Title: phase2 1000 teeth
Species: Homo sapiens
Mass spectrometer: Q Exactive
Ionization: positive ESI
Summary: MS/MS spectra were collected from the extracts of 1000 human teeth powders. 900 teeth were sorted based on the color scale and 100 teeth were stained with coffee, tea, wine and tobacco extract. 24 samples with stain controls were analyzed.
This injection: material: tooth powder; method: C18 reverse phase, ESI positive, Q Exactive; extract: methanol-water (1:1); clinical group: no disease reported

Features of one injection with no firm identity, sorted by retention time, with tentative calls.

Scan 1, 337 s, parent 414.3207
85.1011/18 (C6H13+)
89.0596/44
93.0697/6 (C7H9+)
121.0645/60 (C8H9O+)
133.0856/24
147.0801/5 (C10H11O+)
165.0907/43 (C10H13O2+)
177.1118/7
209.1168/11 (C12H17O3+)
247.2050/5
271.1533/100 (C14H23O5+)
291.2309/5
397.2943/7 (C23H41O5+)
Call: Ion C23H44NO5+, likely [M+NH4]+ of C23H40O5; structure open.
Structure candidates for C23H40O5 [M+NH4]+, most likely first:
- CCCCCCC(C)(C)c1ccc(OCCOCCOCCOCCO)cc1: 30%
- something else: 70%

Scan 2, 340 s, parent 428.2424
87.0440/4 (C4H7O2+)
107.0489/4 (C7H7O+)
113.0595/22 (C6H9O2+)
121.1009/5 (C9H13+)
131.0489/7 (C9H7O+)
133.0645/5 (C9H9O+)
135.0438/52 (C8H7O2+)
143.0700/81 (C7H11O3+)
145.0646/4 (C10H9O+)
161.0959/42 (C11H13O+)
164.0702/4 (C9H10NO2+)
173.0958/100 (C12H13O+)
177.1634/7 (C13H21+)
192.1015/66 (C11H14NO2+)
205.1583/8 (C14H21O+)
277.1427/21 (C16H21O4+)
291.1581/4 (C17H23O4+)
384.2528/10 (C24H34NO3+)
428.2428/6 (C25H34NO5+ precursor)
Call: Best ion formula, uncertain: C25H34NO5+.

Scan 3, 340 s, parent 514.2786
81.0699/9 (C6H9+)
89.0597/12
109.0646/8 (C7H9O+)
113.0595/100 (C6H9O2+)
121.0646/15 (C8H9O+)
127.0752/11 (C7H11O2+)
133.0858/7
135.0803/14 (C9H11O+)
153.0907/5 (C9H13O2+)
161.0959/31 (C11H13O+)
171.0803/4 (C12H11O+)
179.1064/17 (C11H15O2+)
181.0857/11 (C10H13O3+)
199.0961/7 (C10H15O4+)
229.1221/6 (C15H17O2+)
233.1170/10 (C14H17O3+)
247.1325/23 (C15H19O3+)
291.1612/5
315.1584/7 (C19H23O4+)
359.1852/4 (C21H27O5+)
363.1799/34 (C20H27O6+)
497.2527/12 (C29H37O7+)
Call: Tentatively C=C(C)C(=O)OCCOCCOc1ccc(C(C)(C)c2ccc(OCC(O)C(=O)C(=C)C)cc2)cc1 or a related isomer (C29H36O7, [M+NH4]+). Likely class: Benzene and substituted derivatives.

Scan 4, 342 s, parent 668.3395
113.0595/10 (C6H9O2+)
241.1044/5 (C10H18NaO5+)
309.1300/100 (C14H22NaO6+)
502.2404/56 (C25H37NNaO8+)
668.3392/39 (C35H51NNaO10+ precursor)
Call: Best ion formula, uncertain: C35H51NNaO10+. This ion alone may not settle the call.

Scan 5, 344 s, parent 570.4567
85.1011/14 (C6H13+)
89.0596/50 (C4H9O2+)
95.0853/10 (C7H11+)
99.0439/8 (C5H7O2+)
113.0595/44 (C6H9O2+)
117.0907/6 (C6H13O2+)
129.0543/5 (C6H9O3+)
133.0857/38 (C6H13O3+)
143.0700/17 (C7H11O3+)
151.1096/5
164.1173/26
168.1380/13 (C10H18NO+)
173.1226/100
177.1118/13 (C8H17O4+)
185.1645/8
219.1741/45 (C15H23O+)
229.1905/7
247.2011/8
273.1799/10
283.2008/78
284.2042/5
345.2379/11
371.2269/5 (C16H35O9+)
553.4301/7 (C29H61O9+)
Call: Ion formula C29H64NO9+; adduct and structure open. Likely class: Organooxygen compounds. A better scan would help confirm this.

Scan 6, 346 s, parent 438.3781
85.1011/34 (C6H13+)
89.0596/100
111.1167/4 (C8H15+)
133.0857/73
140.0679/74
151.0962/6 (C6H15O4+)
177.1119/14
195.1223/5 (C8H19O5+)
239.1485/47 (C10H23O6+)
421.3518/41 (C23H49O6+)
Call: Tentatively 2-[2-[2-[2-(2-tridecoxyethoxy)ethoxy]ethoxy]ethoxy]ethanol, CCCCCCCCCCCCCOCCOCCOCCOCCOCCO or a related isomer (C23H48O6, [M+NH4]+). Likely class: Organooxygen compounds.
Structure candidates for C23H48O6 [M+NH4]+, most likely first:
- 2-[2-[2-[2-(2-tridecoxyethoxy)ethoxy]ethoxy]ethoxy]ethanol, CCCCCCCCCCCCCOCCOCCOCCOCCOCCO: 44%
- something else: 56%

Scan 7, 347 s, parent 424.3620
85.1012/17 (C6H13+)
89.0597/100
107.0702/4 (C4H11O3+)
133.0858/53
151.0963/4 (C6H15O4+)
177.1120/10
239.1487/18 (C10H23O6+)
257.2473/5
407.3362/25 (C22H47O6+)
Call: Likely Laureth-5, CCCCCCCCCCCCOCCOCCOCCOCCOCCO or a close isomer (C22H46O6, [M+NH4]+).
Structure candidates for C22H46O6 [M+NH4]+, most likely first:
- Laureth-5, CCCCCCCCCCCCOCCOCCOCCOCCOCCO: 82%
- something else: 18%

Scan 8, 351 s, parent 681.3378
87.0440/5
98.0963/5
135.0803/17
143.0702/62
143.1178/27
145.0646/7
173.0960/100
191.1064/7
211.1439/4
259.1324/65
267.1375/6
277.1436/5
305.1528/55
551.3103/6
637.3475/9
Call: Fragments with one fitting formula: 143.1178 C7H15N2O+, 143.0702 C7H11O3+, 135.0803 C9H11O+, 87.0440 C4H7O2+.

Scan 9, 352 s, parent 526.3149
89.0596/12
97.0647/8 (C6H9O+)
107.0853/5 (C8H11+)
109.1010/4 (C8H13+)
121.1009/4 (C9H13+)
133.0857/10
135.1165/9 (C10H15+)
138.0547/8 (C7H8NO2+)
150.0547/12 (C8H8NO2+)
153.1272/5 (C10H17O+)
166.0860/19 (C9H12NO2+)
178.0860/100 (C10H12NO2+)
181.1218/5 (C11H17O2+)
244.0963/8 (C14H14NO3+)
300.1584/14 (C18H22NO3+)
300.1948/7 (C19H26NO2+)
312.1590/5 (C19H22NO3+)
328.1899/5 (C20H26NO3+)
346.2007/31 (C20H28NO4+)
358.2008/93 (C21H28NO4+)
526.3153/79 (C31H44NO6+ precursor)
Call: Best ion formula, uncertain: C31H44NO6+.

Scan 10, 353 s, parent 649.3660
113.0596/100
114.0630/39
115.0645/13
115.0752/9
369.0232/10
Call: Fragments with one fitting formula: 115.0752 C6H11O2+, 113.0596 C6H9O2+.

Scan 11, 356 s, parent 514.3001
113.0596/4 (C6H9O2+)
119.0854/7 (C9H11+)
129.0544/15 (C6H9O3+)
135.0802/6 (C9H11O+)
161.0959/12 (C11H13O+)
163.1116/100 (C11H15O+)
179.1065/5 (C11H15O2+)
219.1742/90 (C15H23O+)
Call: Ion C26H44NO9+, likely [M+NH4]+ of C26H40O9; structure open.

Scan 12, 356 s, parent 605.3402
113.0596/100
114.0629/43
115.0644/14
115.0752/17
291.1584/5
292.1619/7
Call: Fragments with one fitting formula: 115.0752 C6H11O2+, 113.0596 C6H9O2+.

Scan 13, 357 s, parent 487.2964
135.0802/5 (C9H11O+)
263.0462/39 (C13H12O4P+)
319.1087/52 (C17H20O4P+)
375.1715/100 (C21H28O4P+)
431.2338/20 (C25H36O4P+)
Call: Tentatively CC(C)(C)c1cc2c(c(C(C)(C)C)c1)OP(=O)(O)Oc1c(cc(C(C)(C)C)cc1C(C)(C)C)C2 (C29H43O4P, [M+H]+).
Structure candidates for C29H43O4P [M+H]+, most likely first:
- CC(C)(C)c1cc2c(c(C(C)(C)C)c1)OP(=O)(O)Oc1c(cc(C(C)(C)C)cc1C(C)(C)C)C2: 54%
- CC(C)(C)c1ccc2c(C(C)(C)C)c1Cc1c(C(C)(C)C)ccc(c1C(C)(C)C)OP(=O)(O)O2: 4%
- COP1(=O)Oc2c(cc(C(C)(C)C)cc2C(C)(C)C)-c2cc(C(C)(C)C)cc(C(C)(C)C)c2O1: 4%
- CC(C)(C)c1cc2c(c(C(C)(C)C)c1)Cc1c(cc(C(C)(C)C)cc1C(C)(C)C)OP(=O)(O)O2: 4%
- something else: 34%

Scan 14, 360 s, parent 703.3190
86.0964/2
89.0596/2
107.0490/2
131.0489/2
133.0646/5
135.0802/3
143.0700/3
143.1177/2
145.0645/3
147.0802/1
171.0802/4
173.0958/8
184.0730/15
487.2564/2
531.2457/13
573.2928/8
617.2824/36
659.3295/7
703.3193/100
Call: Mass differences fit CO2 to 659.3295. Fragments with one fitting formula: 143.1177 C7H15N2O+, 143.0700 C7H11O3+, 135.0802 C9H11O+, 107.0490 C7H7O+, 86.0964 C5H12N+.

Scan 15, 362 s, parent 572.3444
97.0647/23 (C6H9O+)
113.0596/100 (C6H9O2+)
123.0803/5 (C8H11O+)
127.0752/22 (C7H11O2+)
137.0960/12 (C9H13O+)
165.1272/8 (C11H17O+)
193.1221/4 (C12H17O2+)
195.1379/12 (C12H19O2+)
291.1944/8 (C18H27O3+)
509.3098/4 (C28H45O8+)
531.2610/4
Call: Ion C29H50NO10+, likely [M+NH4]+ of C29H46O10; structure open.

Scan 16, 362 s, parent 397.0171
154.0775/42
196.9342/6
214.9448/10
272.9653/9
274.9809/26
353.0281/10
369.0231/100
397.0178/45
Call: Candidate ion formulas, none certain: C19H14BrN2O3+ (85% of fragment height). Mass differences fit CO to 369.0231.

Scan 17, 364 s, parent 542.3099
95.0855/12 (C7H11+)
113.0595/100 (C6H9O2+)
113.0960/60 (C7H13O+)
135.0804/7 (C9H11O+)
141.0909/33 (C8H13O2+)
219.1738/7 (C15H23O+)
279.2308/11 (C18H31O2+)
351.2523/9 (C21H35O4+)
542.3157/36 (C31H44NO7+ precursor)
Call: Ion C31H44NO7+, likely [M+NH4]+ of C31H40O7; structure open.

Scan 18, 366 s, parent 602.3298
113.0595/100 (C6H9O2+)
119.0490/11 (C8H7O+)
161.0959/20 (C11H13O+)
291.1582/15 (C17H23O4+)
335.1845/5 (C19H27O5+)
Call: Tentatively C=C(C)C(=O)OCCOCCOCCOc1ccc(C(C)(C)c2ccc(OCCOCCOC(=O)C(=C)C)cc2)cc1 (C33H44O9, [M+NH4]+). Likely class: Benzene and substituted derivatives.
Structure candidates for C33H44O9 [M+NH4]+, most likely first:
- C=C(C)C(=O)OCCOCCOCCOc1ccc(C(C)(C)c2ccc(OCCOCCOC(=O)C(=C)C)cc2)cc1: 68%
- something else: 32%

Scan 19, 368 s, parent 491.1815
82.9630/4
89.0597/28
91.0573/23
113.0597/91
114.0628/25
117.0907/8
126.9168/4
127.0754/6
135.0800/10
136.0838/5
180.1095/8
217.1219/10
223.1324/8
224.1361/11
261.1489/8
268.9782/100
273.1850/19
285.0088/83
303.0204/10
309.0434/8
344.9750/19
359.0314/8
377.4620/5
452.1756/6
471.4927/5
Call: Fragments with one fitting formula: 135.0800 C9H11O+, 127.0754 C7H11O2+, 117.0907 C6H13O2+, 113.0597 C6H9O2+, 89.0597 C4H9O2+. Possible markers: 89.0597 (polyethylene glycol unit).
